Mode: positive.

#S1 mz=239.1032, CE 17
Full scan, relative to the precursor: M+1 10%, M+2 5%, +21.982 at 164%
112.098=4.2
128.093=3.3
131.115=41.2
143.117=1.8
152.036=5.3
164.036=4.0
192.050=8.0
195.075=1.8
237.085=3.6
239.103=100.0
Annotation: Composition C8H19N2O4S+; not identified further. A better scan would help confirm this. Elutes at 1.4 min.

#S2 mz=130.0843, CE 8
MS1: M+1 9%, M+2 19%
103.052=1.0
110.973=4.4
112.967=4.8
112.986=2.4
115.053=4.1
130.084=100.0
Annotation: Ion formula probably C6H12NO2+. A better scan would help confirm this. Elutes at 2.1 min.

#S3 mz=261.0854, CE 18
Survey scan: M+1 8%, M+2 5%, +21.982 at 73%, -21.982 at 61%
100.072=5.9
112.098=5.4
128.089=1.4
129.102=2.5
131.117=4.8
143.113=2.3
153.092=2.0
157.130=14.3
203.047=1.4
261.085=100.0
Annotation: Composition C8H18N2NaO4S+; not identified further. A better scan would help confirm this. Elutes at 1.4 min.

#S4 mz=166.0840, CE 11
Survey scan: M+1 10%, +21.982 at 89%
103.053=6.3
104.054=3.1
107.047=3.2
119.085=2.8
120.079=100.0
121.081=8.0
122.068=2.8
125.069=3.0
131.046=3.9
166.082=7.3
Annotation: Ion formula probably C9H12NO2+. A better scan would help confirm this. Estimated probability 0.90. Elutes at 1.9 min.
Candidates, with the chance of each: 0.24 Cinnamic acid, O=C(O)C=Cc1ccccc1 as [M+NH4]+ | 0.06 Phenylalanine, NC(Cc1ccccc1)C(=O)O as [M+H]+ | 0.70 not listed
Annotated peaks: 103.053: C8H7+ (loss of CH5NO2) | 120.079: C8H10N+ (loss of CH2O2)

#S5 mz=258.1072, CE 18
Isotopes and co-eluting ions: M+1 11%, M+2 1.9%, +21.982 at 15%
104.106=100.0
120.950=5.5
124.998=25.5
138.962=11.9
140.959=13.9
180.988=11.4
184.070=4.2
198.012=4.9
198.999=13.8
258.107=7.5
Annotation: Composition C8H21NO6P+; not identified further. Likely class: Glycerophospholipids. A better scan would help confirm this. Estimated probability 0.98. Elutes at 2.3 min.
Annotated peaks: 104.106: C5H14NO+ | 124.998: C2H6O4P+ | 258.107: precursor

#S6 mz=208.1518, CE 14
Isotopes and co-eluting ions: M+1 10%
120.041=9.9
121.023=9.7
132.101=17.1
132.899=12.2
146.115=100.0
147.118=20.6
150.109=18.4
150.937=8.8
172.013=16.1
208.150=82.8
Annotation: Tentative formulas, best first: C9H22NO4+, score 0.19. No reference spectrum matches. Elutes at 1.8 min.

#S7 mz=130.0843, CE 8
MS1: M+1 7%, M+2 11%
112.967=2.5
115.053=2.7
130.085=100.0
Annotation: Ion formula probably C6H12NO2+. A better scan would help confirm this. Elutes at 1.9 min.

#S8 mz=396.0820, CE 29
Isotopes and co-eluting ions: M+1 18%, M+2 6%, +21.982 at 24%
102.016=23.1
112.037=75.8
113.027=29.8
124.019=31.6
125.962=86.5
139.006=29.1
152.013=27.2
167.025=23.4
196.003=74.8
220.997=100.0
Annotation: No confident formula. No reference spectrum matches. Elutes at 2.1 min.

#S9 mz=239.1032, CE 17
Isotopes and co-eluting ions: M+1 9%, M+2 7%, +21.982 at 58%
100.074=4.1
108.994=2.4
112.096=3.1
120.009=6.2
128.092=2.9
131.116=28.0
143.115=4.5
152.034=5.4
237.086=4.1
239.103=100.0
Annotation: [M+H]+ of C8H18N2O4S, probably 4-(2-Hydroxyethyl)-1-piperazineethanesulfonic acid, O=S(=O)(O)CCN1CCN(CCO)CC1. Likely class: Diazinanes. A better scan would help confirm this. Estimated probability 0.75. Elutes at 1.6 min.
Candidates for C8H18N2O4S [M+H]+, with the chance of each: 0.75 4-(2-Hydroxyethyl)-1-piperazineethanesulfonic acid, O=S(=O)(O)CCN1CCN(CCO)CC1 | 0.25 not listed
Annotated peaks: 100.074: C5H10NO+ | 108.994: C2H5O3S+ | 131.116: C6H15N2O+ | 143.115: C7H15N2O+ (loss of CH4O3S) | 239.103: precursor

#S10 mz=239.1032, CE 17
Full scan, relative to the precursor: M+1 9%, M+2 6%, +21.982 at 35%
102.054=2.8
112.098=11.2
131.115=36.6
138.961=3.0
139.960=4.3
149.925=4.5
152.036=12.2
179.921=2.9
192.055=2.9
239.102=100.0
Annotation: Ion formula probably C8H19N2O4S+. Elutes at 1.9 min.

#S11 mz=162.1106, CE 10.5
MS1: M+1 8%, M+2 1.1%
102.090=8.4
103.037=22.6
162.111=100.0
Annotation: Composition C7H16NO3+; not identified further. A better scan would help confirm this. Estimated probability 0.98. Elutes at 1.6 min.
Candidates for C7H16NO3 [M]+, with the chance of each: 0.18 Carnitine, C[N+](C)(C)CC(O)CC(=O)O | 0.13 CC(=O)OC(O)C[N+](C)(C)C (in silico) | 0.09 (2-hydroxy-3-methoxy-3-oxopropyl)-trimethylazanium, COC(=O)C(O)C[N+](C)(C)C | 0.60 not listed
Annotated peaks: 102.090: C5H12NO+ (loss of C2H4O2) | 103.037: C4H7O3+ (loss of C3H9N) | 162.111: precursor

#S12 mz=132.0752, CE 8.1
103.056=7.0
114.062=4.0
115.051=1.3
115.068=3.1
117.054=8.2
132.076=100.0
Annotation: Ion formula probably C4H10N3O2+. The spectrum may be mixed. Elutes at 1.5 min.

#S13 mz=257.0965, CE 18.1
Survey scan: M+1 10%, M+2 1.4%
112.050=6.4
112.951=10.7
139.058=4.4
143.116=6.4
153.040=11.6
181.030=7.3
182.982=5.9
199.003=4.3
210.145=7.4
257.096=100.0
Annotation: No confident formula. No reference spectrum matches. Elutes at 1.7 min.

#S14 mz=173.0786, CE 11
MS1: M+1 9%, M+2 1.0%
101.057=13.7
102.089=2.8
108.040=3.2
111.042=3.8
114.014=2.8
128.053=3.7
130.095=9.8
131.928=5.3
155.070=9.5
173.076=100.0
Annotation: No confident formula. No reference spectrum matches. Elutes at 1.8 min.

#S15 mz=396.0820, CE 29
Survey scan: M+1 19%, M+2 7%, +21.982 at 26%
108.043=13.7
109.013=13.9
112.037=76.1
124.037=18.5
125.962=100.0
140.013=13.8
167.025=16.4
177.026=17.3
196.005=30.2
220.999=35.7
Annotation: Fragments with one fitting formula: 112.037 C5H6NO2+, 108.043 C6H6NO+. No confident formula. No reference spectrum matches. Elutes at 2.2 min.

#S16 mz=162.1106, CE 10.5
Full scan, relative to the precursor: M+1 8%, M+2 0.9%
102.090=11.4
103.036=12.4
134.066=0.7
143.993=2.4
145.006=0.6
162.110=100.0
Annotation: Composition C7H16NO3+; not identified further. Elutes at 2.1 min.

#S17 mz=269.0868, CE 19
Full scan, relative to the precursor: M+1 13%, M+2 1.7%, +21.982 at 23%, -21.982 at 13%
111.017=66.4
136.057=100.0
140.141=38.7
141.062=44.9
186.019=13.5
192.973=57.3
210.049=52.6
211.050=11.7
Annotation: Ion formula probably C13H14N2NaO3+. A better scan would help confirm this. Elutes at 1.6 min.

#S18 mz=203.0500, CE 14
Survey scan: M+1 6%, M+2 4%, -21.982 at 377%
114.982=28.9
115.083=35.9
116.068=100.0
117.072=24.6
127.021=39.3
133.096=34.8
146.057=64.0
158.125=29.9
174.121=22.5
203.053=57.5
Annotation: No confident formula. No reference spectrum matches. Elutes at 2.1 min.

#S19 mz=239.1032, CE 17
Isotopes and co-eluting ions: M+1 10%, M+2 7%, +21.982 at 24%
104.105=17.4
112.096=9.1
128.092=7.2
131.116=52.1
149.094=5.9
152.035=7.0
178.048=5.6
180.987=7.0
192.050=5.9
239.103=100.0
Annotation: Tentatively 4-(2-Hydroxyethyl)-1-piperazineethanesulfonic acid, O=S(=O)(O)CCN1CCN(CCO)CC1 (C8H18N2O4S, [M+H]+). Likely class: Diazinanes. Estimated probability 0.61. Elutes at 2.1 min.
Candidates for C8H18N2O4S [M+H]+, with the chance of each: 0.61 4-(2-Hydroxyethyl)-1-piperazineethanesulfonic acid, O=S(=O)(O)CCN1CCN(CCO)CC1 | 0.39 not listed
Annotated peaks: 104.105: C5H14NO+ | 131.116: C6H15N2O+ | 239.103: precursor

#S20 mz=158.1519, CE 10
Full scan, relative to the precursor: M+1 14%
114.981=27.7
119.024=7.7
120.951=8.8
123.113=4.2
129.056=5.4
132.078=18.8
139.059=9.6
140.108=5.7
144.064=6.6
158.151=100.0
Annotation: Ion formula probably C9H20NO+. A better scan would help confirm this. Elutes at 2.0 min.

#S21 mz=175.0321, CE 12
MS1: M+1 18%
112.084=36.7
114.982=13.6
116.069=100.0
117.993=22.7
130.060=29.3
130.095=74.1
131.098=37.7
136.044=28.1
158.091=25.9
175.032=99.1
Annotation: No confident formula. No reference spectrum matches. Elutes at 1.4 min.

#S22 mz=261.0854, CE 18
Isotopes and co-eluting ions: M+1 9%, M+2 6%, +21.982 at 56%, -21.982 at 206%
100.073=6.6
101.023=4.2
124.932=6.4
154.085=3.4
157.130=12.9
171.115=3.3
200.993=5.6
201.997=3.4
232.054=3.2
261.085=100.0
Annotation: Ion formula probably C8H18N2NaO4S+. Elutes at 1.8 min.

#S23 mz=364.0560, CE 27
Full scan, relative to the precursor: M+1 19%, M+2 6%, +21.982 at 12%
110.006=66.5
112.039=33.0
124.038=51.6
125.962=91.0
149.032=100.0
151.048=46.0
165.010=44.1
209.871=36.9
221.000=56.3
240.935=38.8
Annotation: Tentative formulas, best first: C16H15FN3O2S2+, score 0.76. If right, neutral C16H14FN3O2S2, [M+H]+. Under C16H15FN3O2S2+: peaks explained: 151.048 C7H7N2O2+, 149.032 C7H5N2O2+, 125.962 C4NO2S+, 124.038 C6H6NO2+, 112.039 C5H6NO2+, 110.006 C2H5FNOS+. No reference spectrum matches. Elutes at 2.2 min.

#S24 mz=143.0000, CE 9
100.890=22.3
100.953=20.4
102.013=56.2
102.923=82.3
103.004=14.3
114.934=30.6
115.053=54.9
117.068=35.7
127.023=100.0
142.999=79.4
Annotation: Mass differences fit C3H6 to 100.953. No confident formula. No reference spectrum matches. Elutes at 2.0 min.

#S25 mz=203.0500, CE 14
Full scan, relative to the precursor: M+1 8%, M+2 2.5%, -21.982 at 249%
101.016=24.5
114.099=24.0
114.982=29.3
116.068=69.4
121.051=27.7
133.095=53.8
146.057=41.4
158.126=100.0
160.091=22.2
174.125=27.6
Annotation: No confident formula. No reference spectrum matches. Elutes at 2.3 min.

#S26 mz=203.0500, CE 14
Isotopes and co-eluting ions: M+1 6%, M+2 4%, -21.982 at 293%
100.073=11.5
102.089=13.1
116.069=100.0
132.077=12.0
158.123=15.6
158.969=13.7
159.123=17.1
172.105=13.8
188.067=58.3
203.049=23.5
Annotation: No confident formula. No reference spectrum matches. Elutes at 1.8 min.

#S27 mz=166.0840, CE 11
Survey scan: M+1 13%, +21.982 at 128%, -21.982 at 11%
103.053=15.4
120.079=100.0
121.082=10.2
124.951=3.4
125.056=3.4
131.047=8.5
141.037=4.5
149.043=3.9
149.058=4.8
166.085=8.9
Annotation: [M+H]+ of C9H11NO2, probably Phenylalanine, NC(Cc1ccccc1)C(=O)O. A better scan would help confirm this. Estimated probability 0.86. Elutes at 2.0 min.
Candidates for C9H11NO2 [M+H]+, with the chance of each: 0.86 Phenylalanine, NC(Cc1ccccc1)C(=O)O | 0.14 not listed
Annotated peaks: 103.053: C8H7+ (loss of CH5NO2) | 120.079: C8H10N+ phenylalanine immonium | 131.047: C9H7O+ (loss of H2O + NH3) | 149.058: C9H9O2+ (loss of NH3) | 166.085: precursor

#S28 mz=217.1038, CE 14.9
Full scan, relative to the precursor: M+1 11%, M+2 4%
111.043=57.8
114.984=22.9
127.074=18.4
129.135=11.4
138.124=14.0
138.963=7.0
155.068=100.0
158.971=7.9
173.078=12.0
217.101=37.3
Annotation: Ion formula probably C9H14N4NaO+. Some main peaks are unassigned, so the spectrum may be mixed. Elutes at 1.8 min.

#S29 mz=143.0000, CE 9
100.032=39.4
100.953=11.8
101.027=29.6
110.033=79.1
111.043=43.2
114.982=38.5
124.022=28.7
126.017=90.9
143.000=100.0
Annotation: Mass differences fit C3H6 to 100.953. No confident formula. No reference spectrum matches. Elutes at 0.5 min.

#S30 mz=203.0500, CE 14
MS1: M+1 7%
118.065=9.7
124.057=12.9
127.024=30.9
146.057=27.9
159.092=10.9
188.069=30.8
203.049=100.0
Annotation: Reads as calcium adduct ion (CaC6H15N2OS+). Estimated probability 0.57. Elutes at 1.4 min.

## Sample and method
Sample origin: Homo sapiens
Mass spectrometer: Agilent 6550 QTOF
Method: RPLC positive mode
Material: follicular fluid
This injection: fertility status: Control; sample source: Follicular fluid
Data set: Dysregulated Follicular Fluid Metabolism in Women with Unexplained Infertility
